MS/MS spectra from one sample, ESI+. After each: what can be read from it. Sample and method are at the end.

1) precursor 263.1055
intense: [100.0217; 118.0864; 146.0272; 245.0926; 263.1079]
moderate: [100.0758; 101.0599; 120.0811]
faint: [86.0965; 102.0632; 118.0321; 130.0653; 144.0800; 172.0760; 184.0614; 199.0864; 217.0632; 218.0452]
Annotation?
Ranked ion formulas (unconfirmed): C10H19N2O4S+ (score 0.61, explains 70%). If right, neutral C10H18N2O4S, [M+H]+. If C10H19N2O4S+: peaks explained: 184.0614 C8H10NO4+, 146.0272 C5H8NO2S+, 130.0653 C9H8N+, 120.0811 C8H10N+, 118.0864 C5H12NO2+, 118.0321 C4H8NOS+, 101.0599 C5H9O2+, 100.0758 C5H10NO+, 100.0217 C4H6NS+. tR 0.7 min.

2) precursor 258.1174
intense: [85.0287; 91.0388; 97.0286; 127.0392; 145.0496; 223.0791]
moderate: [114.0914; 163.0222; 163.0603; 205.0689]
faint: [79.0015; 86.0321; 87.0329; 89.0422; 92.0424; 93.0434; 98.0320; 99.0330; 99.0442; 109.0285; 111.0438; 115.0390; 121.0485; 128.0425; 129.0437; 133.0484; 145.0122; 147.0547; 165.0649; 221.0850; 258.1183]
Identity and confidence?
Mass differences fit H2O + NH3 to 223.0791. Fragments with one fitting formula: 127.0392 C6H7O3+, 114.0914 C6H12NO+, 99.0442 C5H7O2+, 97.0286 C5H5O2+, 91.0388 C3H7O3+, 85.0287 C4H5O2+. tR 0.9 min.

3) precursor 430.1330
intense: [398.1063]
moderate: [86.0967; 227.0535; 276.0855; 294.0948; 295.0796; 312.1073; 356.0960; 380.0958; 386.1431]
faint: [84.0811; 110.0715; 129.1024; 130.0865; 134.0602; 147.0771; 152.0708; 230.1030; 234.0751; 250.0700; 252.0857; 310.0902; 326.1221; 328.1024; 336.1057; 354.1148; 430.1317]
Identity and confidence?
Ion C16H25NNaO11+, likely [M+Na]+ of C16H25NO11; structure open. Estimated probability 0.86. tR 2.0 min.
Structure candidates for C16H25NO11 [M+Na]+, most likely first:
- COC1(C(=O)O)CC(O)C(NC(C)=O)C(C(OC(C)=O)C(O)COC(C)=O)O1 (in silico): 0.06
- COC1(C(=O)O)CC(OC(C)=O)C(NC(C)=O)C(C(O)C(O)COC(C)=O)O1: 0.05
- other: 0.89
Peaks:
- 86.0967 = C5H12N+
- 134.0602 = C8H8NO+
- 227.0535 = C8H12NaO6+
- 230.1030 = C10H16NO5+
- 276.0855 = C12H15NNaO5+
- 294.0948 = C12H17NNaO6+
- 295.0796 = C12H16NaO7+
- 310.0902 = C12H17NNaO7+
- 312.1073 = C14H18NO7+
- 326.1221 = C13H21NNaO7+
- 356.0960 = C13H19NNaO9+ (loss of C3H6O2)
- 386.1431 = C15H25NNaO9+ (loss of CO2)
- 398.1063 = C15H21NNaO10+ (loss of CH4O)
- 430.1317 = precursor

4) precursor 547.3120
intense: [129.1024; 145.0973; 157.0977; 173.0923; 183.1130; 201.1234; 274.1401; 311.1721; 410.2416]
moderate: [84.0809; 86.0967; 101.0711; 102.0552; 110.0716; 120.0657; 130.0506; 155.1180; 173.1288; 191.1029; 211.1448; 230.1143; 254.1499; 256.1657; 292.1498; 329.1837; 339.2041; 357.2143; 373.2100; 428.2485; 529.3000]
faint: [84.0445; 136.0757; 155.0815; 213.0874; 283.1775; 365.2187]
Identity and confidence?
Mass differences fit H2O to 529.3000. Fragments with one fitting formula: 173.1288 C8H17N2O2+, 173.0923 C7H13N2O3+, 157.0977 C7H13N2O2+, 155.1180 C8H15N2O+, 155.0815 C7H11N2O2+, 145.0973 C6H13N2O2+, 136.0757 C8H10NO+, 130.0506 C5H8NO3+, 129.1024 C6H13N2O+, 120.0657 C4H10NO3+, 110.0716 C5H8N3+, 102.0552 C4H8NO2+, 101.0711 C4H9N2O+, 86.0967 C5H12N+, 84.0809 C5H10N+, 84.0445 C4H6NO+. tR 2.0 min.

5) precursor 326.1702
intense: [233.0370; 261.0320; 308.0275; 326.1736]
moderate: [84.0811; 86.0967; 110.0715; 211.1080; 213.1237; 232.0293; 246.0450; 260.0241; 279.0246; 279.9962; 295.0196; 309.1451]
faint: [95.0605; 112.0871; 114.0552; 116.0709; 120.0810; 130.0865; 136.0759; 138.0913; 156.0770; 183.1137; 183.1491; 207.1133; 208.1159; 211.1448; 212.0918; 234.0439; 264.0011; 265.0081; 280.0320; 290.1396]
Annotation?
Fragments with one fitting formula: 156.0770 C6H10N3O2+, 138.0913 C8H12NO+, 130.0865 C6H12NO2+, 120.0810 C8H10N+, 116.0709 C5H10NO2+, 114.0552 C5H8NO2+, 112.0871 C5H10N3+, 110.0715 C5H8N3+, 95.0605 C5H7N2+, 86.0967 C5H12N+, 84.0811 C5H10N+. tR 2.0 min.

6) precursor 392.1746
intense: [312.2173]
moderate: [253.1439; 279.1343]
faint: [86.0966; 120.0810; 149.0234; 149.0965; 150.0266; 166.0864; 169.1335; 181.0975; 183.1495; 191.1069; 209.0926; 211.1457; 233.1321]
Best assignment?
Mass differences fit SO3 to 312.2173. Fragments with one fitting formula: 120.0810 C8H10N+, 86.0966 C5H12N+. tR 2.1 min.

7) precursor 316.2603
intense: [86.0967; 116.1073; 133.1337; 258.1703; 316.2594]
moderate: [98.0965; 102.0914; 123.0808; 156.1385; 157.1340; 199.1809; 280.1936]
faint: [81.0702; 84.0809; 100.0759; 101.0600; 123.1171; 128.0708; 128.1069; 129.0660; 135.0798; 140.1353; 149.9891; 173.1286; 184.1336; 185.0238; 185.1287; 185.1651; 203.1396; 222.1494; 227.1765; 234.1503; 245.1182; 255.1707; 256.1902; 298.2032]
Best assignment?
Fragments with one fitting formula: 157.1340 C8H17N2O+, 156.1385 C9H18NO+, 133.1337 C6H17N2O+, 128.0708 C6H10NO2+, 123.1171 C9H15+, 123.0808 C8H11O+, 116.1073 C6H14NO+, 102.0914 C5H12NO+, 101.0600 C5H9O2+, 100.0759 C5H10NO+, 98.0965 C6H12N+, 86.0967 C5H12N+, 84.0809 C5H10N+. tR 2.1 min.

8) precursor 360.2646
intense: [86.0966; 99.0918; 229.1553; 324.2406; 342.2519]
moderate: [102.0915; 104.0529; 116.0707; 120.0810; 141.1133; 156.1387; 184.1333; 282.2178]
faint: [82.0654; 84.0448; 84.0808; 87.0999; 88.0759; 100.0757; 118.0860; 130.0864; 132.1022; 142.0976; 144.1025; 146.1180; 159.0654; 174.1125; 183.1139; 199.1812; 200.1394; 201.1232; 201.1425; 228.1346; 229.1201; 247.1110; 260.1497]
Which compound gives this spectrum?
Mass differences fit C6H6 to 282.2178. Fragments with one fitting formula: 159.0654 C7H11O4+, 156.1387 C9H18NO+, 146.1180 C7H16NO2+, 144.1025 C7H14NO2+, 142.0976 C6H12N3O+, 141.1133 C6H13N4+, 132.1022 C6H14NO2+, 130.0864 C6H12NO2+, 120.0810 C8H10N+, 118.0860 C5H12NO2+, 116.0707 C5H10NO2+, 102.0915 C5H12NO+, 100.0757 C5H10NO+, 99.0918 C5H11N2+, 88.0759 C4H10NO+, 86.0966 C5H12N+, 84.0808 C5H10N+, 82.0654 C5H8N+. tR 2.1 min.

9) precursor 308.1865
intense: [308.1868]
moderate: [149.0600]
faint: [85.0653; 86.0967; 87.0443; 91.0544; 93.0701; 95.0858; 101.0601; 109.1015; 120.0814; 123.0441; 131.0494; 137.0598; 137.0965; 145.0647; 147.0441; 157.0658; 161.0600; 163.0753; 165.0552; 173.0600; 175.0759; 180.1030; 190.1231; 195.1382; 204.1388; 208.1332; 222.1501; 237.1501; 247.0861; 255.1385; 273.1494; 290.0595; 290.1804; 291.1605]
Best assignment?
Tentative composition C17H26NO4+. Estimated probability 0.54. tR 2.2 min.
Peaks:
- 85.0653 = C5H9O+
- 86.0967 = C5H12N+
- 87.0443 = C4H7O2+
- 91.0544 = C7H7+
- 93.0701 = C7H9+
- 95.0858 = C7H11+
- 101.0601 = C5H9O2+
- 109.1015 = C8H13+
- 120.0814 = C8H10N+
- 123.0441 = C7H7O2+
- 131.0494 = C9H7O+
- 137.0598 = C8H9O2+
- 137.0965 = C9H13O+
- 145.0647 = C10H9O+
- 147.0441 = C9H7O2+
- 149.0600 = C9H9O2+
- 157.0658 = C11H9O+
- 161.0600 = C10H9O2+
- 163.0753 = C10H11O2+
- 165.0552 = C9H9O3+
- 175.0759 = C11H11O2+
- 180.1030 = C10H14NO2+
- 190.1231 = C12H16NO+
- 195.1382 = C12H19O2+
- 204.1388 = C13H18NO+
- 208.1332 = C12H18NO2+
- 222.1501 = C13H20NO2+ (loss of C4H6O2)
- 255.1385 = C17H19O2+ (loss of 2 H2O + NH3)
- 273.1494 = C17H21O3+ (loss of H2O + NH3)
- 291.1605 = C17H23O4+ (loss of NH3)
- 308.1868 = precursor

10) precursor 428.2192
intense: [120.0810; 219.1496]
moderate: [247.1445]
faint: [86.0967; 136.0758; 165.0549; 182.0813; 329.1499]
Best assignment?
Tentatively Val-Phe-Tyr, CC(C)C(N)C(=O)NC(Cc1ccccc1)C(=O)NC(Cc1ccc(O)cc1)C(=O)O or a related isomer (C23H29N3O5, [M+H]+). Estimated probability 0.54. tR 2.2 min.
Structure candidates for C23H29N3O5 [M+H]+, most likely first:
- Val-Phe-Tyr, CC(C)C(N)C(=O)NC(Cc1ccccc1)C(=O)NC(Cc1ccc(O)cc1)C(=O)O: 0.54
- Phe-Val-Tyr, CC(C)C(NC(=O)C(N)Cc1ccccc1)C(=O)NC(Cc1ccc(O)cc1)C(=O)O: 0.15
- other: 0.31
Peaks:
- 120.0810 = C8H10N+
- 136.0758 = C8H10NO+
- 182.0813 = C9H12NO3+
- 219.1496 = C13H19N2O+
- 247.1445 = C14H19N2O2+
- 329.1499 = C18H21N2O4+ (loss of C5H9NO)

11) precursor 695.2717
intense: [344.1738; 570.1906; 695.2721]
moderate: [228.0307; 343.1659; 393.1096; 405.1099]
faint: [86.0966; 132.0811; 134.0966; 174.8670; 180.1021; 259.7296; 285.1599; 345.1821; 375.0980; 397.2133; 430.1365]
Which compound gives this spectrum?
Fragments with one fitting formula: 134.0966 C9H12N+, 132.0811 C9H10N+, 86.0966 C5H12N+. tR 2.5 min.

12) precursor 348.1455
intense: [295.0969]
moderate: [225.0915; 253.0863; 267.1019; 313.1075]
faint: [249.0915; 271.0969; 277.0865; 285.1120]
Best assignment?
Tentatively O=C(O)CCc1ccc(O)c(-c2cc(CCC(=O)O)ccc2O)c1 (C18H18O6, [M+NH4]+). Likely class: Phenylpropanoic acids. Estimated probability 0.67. tR 2.6 min.
Structure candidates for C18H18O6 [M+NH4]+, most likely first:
- O=C(O)CCc1ccc(O)c(-c2cc(CCC(=O)O)ccc2O)c1: 0.67
- O=C(O)CCc1ccc(Oc2cc(CCC(=O)O)ccc2O)cc1: 0.05
- other: 0.28
Peaks:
- 225.0915 = C15H13O2+
- 249.0915 = C17H13O2+ (loss of CH9NO4)
- 253.0863 = C16H13O3+ (loss of C2H9NO3)
- 267.1019 = C17H15O3+ (loss of CH7NO3)
- 271.0969 = C16H15O4+ (loss of C2H7NO2)
- 277.0865 = C18H13O3+ (loss of H9NO3)
- 295.0969 = C18H15O4+ (loss of 2 H2O + NH3)
- 313.1075 = C18H17O5+ (loss of H2O + NH3)

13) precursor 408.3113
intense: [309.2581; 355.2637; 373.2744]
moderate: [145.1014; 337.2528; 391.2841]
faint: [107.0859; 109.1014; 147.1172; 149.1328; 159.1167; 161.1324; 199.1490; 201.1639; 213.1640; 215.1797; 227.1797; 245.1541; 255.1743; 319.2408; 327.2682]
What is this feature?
Tentatively 7alpha-hydroxy-3-oxo-5beta-cholan-24-oate, CC(CCC(=O)O)C1CCC2C3C(O)CC4CC(=O)CCC4(C)C3CCC12C or a related isomer (C24H38O4, [M+NH4]+). Likely class: Steroids and steroid derivatives. Estimated probability 0.63. tR 5.1 min.
Structure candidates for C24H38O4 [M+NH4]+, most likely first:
- Apocholic acid, CC(CCC(=O)O)C1CCC2=C3CCC4CC(O)CCC4(C)C3CC(O)C21C: 0.30
- 7alpha-hydroxy-3-oxo-5beta-cholan-24-oate, CC(CCC(=O)O)C1CCC2C3C(O)CC4CC(=O)CCC4(C)C3CCC12C: 0.12
- other: 0.58
Peaks:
- 107.0859 = C8H11+
- 145.1014 = C11H13+
- 147.1172 = C11H15+
- 149.1328 = C11H17+
- 199.1490 = C15H19+
- 201.1639 = C15H21+
- 213.1640 = C16H21+
- 215.1797 = C16H23+
- 309.2581 = C23H33+ (loss of CH9NO4)
- 337.2528 = C24H33O+ (loss of H9NO3)
- 355.2637 = C24H35O2+ (loss of 2 H2O + NH3)
- 373.2744 = C24H37O3+ (loss of H2O + NH3)
- 391.2841 = C24H39O4+ (loss of NH3)

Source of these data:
Sample origin: Mus musculus
Instrument: Q Exactive
Preparation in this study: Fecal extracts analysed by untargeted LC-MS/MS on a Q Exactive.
Material: feces
Treatment: BSH active (BSH+)
Medium: normal chow diet
Dataset: BSH diet mouse fecal QE
Keywords: bile, bile salt hydrolase, diet, fecal
Repository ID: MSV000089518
